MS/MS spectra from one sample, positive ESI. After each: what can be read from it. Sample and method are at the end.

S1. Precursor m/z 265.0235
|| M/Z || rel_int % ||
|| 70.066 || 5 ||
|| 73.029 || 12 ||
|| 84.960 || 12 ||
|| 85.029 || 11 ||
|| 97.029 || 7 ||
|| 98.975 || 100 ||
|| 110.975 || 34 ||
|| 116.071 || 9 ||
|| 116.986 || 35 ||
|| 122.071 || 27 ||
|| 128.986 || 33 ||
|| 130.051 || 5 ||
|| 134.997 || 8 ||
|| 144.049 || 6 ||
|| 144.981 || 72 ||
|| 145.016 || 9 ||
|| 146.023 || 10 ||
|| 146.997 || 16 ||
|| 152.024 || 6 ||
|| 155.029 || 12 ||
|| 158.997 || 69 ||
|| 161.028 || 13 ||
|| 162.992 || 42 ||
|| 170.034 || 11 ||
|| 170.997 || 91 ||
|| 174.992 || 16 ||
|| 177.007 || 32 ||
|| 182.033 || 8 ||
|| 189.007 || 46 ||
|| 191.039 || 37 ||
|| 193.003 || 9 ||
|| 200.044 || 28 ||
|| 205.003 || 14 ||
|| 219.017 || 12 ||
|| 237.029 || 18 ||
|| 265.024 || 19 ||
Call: Probably not a sample metabolite as such: calcium adduct ion, CaC7H13O8+. (p = 0.97). RT 17 s.

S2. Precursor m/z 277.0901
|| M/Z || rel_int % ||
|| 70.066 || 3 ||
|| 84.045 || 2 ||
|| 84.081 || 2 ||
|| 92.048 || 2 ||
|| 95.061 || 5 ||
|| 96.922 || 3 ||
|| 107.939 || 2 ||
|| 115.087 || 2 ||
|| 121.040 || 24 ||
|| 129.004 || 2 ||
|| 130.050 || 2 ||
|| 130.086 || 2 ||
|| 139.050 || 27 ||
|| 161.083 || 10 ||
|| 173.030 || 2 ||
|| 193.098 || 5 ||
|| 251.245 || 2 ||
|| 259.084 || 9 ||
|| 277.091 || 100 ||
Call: Possibly a dimer of the ion at 139.050. Fragments with one fitting formula: 161.083 C8H9N4+, 139.050 C6H7N2O2+, 130.086 C6H12NO2+, 130.050 C5H8NO3+, 95.061 C5H7N2+, 84.081 C5H10N+, 84.045 C4H6NO+. RT 18 s.

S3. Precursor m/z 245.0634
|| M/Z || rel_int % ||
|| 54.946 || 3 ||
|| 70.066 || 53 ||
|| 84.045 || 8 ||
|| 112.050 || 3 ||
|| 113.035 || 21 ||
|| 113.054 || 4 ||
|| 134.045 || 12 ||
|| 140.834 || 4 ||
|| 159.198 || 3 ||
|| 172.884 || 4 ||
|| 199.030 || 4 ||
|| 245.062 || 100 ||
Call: Fragments with one fitting formula: 113.035 C4H5N2O2+, 84.045 C4H6NO+, 70.066 C4H8N+. Often a marker: 84.045 (glutamate or glutamine fragment), 70.066 (proline immonium); isomers are possible. RT 18 s.

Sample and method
Organism or sample type: Homo sapiens
MS platform: Q Exactive
Material: skin swab
Study: Pharm vs Control Skin study
